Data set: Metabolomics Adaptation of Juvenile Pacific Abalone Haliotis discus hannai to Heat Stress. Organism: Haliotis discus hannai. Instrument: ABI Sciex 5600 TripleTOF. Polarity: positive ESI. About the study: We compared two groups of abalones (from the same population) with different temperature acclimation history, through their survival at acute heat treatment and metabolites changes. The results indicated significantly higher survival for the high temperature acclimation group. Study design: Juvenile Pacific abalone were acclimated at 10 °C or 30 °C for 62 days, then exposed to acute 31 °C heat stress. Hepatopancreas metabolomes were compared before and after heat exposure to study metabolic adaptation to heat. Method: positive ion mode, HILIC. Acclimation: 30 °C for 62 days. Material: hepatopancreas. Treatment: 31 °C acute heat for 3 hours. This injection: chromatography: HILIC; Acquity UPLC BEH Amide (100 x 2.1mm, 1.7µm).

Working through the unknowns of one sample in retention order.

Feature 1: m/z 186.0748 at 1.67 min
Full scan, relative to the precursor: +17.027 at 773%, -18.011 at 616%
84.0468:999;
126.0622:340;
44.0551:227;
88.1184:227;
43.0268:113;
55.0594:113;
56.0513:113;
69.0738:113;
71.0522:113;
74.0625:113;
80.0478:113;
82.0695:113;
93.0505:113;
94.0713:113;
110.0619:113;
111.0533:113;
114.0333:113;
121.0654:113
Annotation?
Tentative composition C8H12NO4+. This ion alone may not settle the call. Much of the strong signal is not assigned to this ion.

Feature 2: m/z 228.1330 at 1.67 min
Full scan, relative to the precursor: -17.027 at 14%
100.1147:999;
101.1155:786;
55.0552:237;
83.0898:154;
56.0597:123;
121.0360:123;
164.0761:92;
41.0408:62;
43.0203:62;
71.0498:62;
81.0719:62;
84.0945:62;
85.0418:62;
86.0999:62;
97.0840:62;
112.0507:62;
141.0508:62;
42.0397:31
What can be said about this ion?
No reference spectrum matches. Formula: undetermined. Fragments with one fitting formula: 55.0552 C4H7+.

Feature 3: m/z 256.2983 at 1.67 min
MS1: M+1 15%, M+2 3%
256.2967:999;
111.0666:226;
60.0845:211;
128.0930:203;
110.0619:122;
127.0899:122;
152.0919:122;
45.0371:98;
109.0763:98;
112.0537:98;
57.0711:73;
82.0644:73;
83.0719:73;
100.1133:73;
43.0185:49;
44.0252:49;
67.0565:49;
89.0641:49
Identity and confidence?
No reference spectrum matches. Formula: undetermined. Fragments with one fitting formula: 43.0185 C2H3O+.

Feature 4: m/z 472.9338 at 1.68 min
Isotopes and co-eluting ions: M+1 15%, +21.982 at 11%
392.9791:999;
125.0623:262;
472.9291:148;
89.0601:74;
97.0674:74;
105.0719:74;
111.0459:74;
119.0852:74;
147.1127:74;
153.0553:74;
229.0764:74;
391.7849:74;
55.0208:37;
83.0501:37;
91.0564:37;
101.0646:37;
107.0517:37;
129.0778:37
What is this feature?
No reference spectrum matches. Formula: undetermined. Fragments with one fitting formula: 147.1127 C6H15N2O2+, 125.0623 C7H9O2+, 89.0601 C4H9O2+.

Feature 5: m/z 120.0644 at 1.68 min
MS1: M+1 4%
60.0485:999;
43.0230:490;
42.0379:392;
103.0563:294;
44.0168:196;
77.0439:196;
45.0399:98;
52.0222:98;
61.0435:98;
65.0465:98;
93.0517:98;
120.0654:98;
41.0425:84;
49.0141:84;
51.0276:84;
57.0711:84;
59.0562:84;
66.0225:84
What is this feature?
The ion is C4H10NO3+. Much of the strong signal is not assigned to this ion.

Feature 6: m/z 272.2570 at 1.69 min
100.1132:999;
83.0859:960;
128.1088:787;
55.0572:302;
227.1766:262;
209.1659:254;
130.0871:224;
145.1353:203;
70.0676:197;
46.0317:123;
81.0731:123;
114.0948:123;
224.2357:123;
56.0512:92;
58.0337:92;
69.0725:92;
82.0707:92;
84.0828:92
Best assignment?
Likely formula C16H33NO2 ([M+H]+, ion C16H34NO2+).

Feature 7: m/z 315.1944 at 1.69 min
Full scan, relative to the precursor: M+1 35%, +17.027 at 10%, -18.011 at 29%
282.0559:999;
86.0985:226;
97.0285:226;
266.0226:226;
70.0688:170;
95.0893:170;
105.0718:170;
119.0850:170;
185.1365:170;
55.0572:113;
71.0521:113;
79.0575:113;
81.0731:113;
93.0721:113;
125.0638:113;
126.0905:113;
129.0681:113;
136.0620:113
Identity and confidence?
Fragment formulas: 119.0850 C9H11+, 105.0718 C8H9+, 97.0285 C5H5O2+, 93.0721 C7H9+. Tentative composition C20H27O3+. Much of the strong signal is not assigned to this ion.

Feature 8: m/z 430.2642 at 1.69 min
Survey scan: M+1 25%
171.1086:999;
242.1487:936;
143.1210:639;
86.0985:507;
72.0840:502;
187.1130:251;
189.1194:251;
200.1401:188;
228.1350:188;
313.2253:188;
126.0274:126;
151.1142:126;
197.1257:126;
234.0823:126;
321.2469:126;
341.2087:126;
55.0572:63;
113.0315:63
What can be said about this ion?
Tentative composition C19H36N5O6+. The call may need more than this one scan.
